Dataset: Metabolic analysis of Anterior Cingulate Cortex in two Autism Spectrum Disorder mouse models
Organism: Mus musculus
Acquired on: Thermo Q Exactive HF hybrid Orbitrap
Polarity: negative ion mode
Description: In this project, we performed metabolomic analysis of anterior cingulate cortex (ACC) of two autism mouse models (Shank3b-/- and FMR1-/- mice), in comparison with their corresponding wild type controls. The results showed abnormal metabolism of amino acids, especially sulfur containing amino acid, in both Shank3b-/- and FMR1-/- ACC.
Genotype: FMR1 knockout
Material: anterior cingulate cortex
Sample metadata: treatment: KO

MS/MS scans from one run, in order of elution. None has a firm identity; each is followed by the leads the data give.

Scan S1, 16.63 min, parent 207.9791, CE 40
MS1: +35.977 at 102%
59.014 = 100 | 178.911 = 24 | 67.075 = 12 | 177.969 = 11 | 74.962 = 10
Neutral losses: CH2O to 177.969.

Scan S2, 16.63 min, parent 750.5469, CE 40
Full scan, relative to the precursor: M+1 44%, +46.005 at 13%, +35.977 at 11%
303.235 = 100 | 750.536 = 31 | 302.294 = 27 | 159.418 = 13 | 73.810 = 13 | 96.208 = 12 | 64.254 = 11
Ion C43H77NO7P-, likely [M-H]- of C43H78NO7P; structure open. This scan alone may not settle the call.

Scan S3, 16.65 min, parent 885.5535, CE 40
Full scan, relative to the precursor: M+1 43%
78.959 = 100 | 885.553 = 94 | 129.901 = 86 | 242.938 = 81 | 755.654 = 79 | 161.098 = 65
Best ion formula, uncertain: C47H82O13P-. This scan alone may not settle the call.

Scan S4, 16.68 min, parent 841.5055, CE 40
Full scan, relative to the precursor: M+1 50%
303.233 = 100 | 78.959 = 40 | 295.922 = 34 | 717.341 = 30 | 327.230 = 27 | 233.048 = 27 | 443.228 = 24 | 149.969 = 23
Best ion formula, uncertain: C48H74O10P-.

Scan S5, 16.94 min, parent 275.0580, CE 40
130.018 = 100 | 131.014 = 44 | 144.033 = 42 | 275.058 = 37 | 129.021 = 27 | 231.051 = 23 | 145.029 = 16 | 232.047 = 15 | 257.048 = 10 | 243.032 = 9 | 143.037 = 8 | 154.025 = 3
Probably not a sample metabolite as such: nickel adduct ion, NiC12H15N3O-.

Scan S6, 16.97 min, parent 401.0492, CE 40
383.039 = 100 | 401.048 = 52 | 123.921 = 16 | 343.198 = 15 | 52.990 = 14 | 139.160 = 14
Best ion formula, uncertain: C16H7F6N4O2-.
Peak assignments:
401.048 C16H7F6N4O2- (precursor)
383.039 C16H5F6N4O-

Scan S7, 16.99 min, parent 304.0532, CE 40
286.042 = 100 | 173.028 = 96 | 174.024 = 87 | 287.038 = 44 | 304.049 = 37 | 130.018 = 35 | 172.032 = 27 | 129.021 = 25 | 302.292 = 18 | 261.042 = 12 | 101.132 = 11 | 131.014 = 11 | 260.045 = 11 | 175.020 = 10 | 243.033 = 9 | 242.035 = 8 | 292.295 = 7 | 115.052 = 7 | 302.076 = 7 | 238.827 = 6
Neutral losses: H2O to 286.042.
